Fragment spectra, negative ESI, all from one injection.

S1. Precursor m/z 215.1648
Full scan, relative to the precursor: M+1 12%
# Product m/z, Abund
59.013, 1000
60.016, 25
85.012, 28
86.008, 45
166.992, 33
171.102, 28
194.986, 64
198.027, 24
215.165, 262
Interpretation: [M-H]- of C12H24O3; probably 3-hydroxylauric acid, CCCCCCCCCC(O)CC(=O)O or a near isomer. Eluted at 15.1 min. Energy setting: 30.
Peaks: 59.013 = C2H3O2-; 215.165 = C12H23O3- (precursor)
Possible structures for C12H24O3 [M-H]- (probability): 3-hydroxylauric acid, CCCCCCCCCC(O)CC(=O)O: 0.73; not listed: 0.27

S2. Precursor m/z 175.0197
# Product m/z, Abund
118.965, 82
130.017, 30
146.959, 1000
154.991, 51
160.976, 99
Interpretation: Reads as inorganic or metal-containing ion. Eluted at 15.1 min. Energy setting: 30.

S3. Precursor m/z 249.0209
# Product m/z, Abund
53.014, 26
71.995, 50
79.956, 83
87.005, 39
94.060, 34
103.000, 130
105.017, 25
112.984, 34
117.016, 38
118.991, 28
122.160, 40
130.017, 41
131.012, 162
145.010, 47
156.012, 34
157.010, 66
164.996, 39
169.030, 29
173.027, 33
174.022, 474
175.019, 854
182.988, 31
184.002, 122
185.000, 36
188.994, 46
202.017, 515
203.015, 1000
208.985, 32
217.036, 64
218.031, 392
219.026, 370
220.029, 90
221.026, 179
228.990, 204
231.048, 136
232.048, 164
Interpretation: Precursor loses CH2O2 to 203.015, C2H2O3 to 175.019. Formula: undetermined. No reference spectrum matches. Eluted at 15.1 min. Energy setting: 30.

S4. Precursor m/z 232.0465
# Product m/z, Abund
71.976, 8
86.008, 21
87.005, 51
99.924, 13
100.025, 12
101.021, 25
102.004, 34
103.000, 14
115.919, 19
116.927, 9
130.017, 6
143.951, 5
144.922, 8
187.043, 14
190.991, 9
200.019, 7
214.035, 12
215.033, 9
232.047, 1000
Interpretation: Precursor loses H2O to 214.035, CH4O to 200.019. Formula: undetermined. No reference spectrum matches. Eluted at 15.2 min. Energy setting: 30.

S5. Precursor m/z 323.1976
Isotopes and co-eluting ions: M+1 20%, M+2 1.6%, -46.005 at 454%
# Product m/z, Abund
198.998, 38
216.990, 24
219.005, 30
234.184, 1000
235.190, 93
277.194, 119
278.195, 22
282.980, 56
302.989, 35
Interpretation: Best ion formula, uncertain: C17H27N2O4-. Eluted at 15.3 min. Energy setting: 30.
Peaks: 234.184 = C15H24NO-

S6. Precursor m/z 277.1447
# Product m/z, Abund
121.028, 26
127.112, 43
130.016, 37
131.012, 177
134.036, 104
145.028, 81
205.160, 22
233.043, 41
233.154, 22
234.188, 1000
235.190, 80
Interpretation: Likely formula C16H22O4 ([M-H]-, ion C16H21O4-). Much of the strong signal is not assigned to this ion. Eluted at 15.3 min. Energy setting: 30.

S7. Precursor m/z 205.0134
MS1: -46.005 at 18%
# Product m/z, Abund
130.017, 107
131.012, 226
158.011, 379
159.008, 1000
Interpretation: Best ion formula, uncertain: C10H5O5-. Another ion of the same compound would help confirm this. Eluted at 15.3 min. Energy setting: 30.

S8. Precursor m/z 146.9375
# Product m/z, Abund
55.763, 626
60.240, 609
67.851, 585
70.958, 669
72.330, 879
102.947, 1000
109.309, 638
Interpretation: Reads as inorganic or metal-containing ion. This scan alone may not settle the call. Eluted at 15.3 min. Energy setting: 30.

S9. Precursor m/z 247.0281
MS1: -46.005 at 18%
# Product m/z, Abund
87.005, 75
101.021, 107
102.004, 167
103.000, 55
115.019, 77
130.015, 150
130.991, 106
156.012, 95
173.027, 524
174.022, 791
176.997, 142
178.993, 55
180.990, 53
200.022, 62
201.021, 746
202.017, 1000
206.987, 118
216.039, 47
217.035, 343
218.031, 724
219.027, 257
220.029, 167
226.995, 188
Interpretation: Precursor loses CH2O2 to 201.021, C2H2O3 to 173.027. Tentative formulas, best first: C12H8ClN2O2-, score 0.19. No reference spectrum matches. Eluted at 15.3 min. Energy setting: 30.

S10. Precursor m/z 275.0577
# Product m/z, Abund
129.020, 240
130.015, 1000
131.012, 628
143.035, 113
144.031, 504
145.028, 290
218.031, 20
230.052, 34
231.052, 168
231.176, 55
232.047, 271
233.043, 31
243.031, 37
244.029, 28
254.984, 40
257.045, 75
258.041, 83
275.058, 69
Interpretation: Reads as nickel adduct ion (NiC12H15N3O-). Eluted at 15.4 min. Energy setting: 30.

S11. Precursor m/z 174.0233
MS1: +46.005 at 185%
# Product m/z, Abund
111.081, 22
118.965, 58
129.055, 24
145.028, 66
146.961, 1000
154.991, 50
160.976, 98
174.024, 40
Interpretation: Reads as inorganic or metal-containing ion. Eluted at 15.4 min. Energy setting: 30.

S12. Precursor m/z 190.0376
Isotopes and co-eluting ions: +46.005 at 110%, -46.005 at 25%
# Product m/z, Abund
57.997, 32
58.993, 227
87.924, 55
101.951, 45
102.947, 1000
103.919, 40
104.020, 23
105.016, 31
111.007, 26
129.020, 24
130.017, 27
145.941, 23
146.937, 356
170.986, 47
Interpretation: Reads as inorganic or metal-containing ion. Eluted at 15.4 min. Energy setting: 30.

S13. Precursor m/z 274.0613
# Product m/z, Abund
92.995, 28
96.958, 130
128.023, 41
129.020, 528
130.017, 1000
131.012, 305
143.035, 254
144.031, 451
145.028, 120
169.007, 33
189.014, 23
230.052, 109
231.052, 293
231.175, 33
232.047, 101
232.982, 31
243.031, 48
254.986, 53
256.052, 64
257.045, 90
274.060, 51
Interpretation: Formula: undetermined. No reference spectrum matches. Eluted at 15.5 min. Energy setting: 30.

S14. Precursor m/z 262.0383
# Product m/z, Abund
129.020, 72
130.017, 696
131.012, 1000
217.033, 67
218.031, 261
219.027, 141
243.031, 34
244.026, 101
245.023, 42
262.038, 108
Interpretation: Reads as metal adduct ion. Eluted at 15.5 min. Energy setting: 30.

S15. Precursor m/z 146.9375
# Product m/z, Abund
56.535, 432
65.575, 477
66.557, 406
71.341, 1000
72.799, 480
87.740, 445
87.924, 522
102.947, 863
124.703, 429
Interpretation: Reads as iron adduct ion (FeC2H3O4-). Eluted at 15.5 min. Energy setting: 30.

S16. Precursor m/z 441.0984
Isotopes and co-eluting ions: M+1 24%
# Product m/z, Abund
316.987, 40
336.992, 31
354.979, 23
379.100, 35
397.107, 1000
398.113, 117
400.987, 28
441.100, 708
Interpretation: Tentative formulas, best first: C14H21N2O14-, score 0.10. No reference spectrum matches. Eluted at 15.5 min. Energy setting: 30.

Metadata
Sample origin: Homo sapiens
Instrument: Agilent 6545 QTOF
Preparation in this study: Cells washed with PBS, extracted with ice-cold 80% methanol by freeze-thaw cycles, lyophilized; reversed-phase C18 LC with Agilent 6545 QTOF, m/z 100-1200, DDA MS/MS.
Extract: 80% methanol
Material: breast cancer cells
Genotype: KDM2B knockdown (shKDM2B)
Strain: MDA-MB-231
Run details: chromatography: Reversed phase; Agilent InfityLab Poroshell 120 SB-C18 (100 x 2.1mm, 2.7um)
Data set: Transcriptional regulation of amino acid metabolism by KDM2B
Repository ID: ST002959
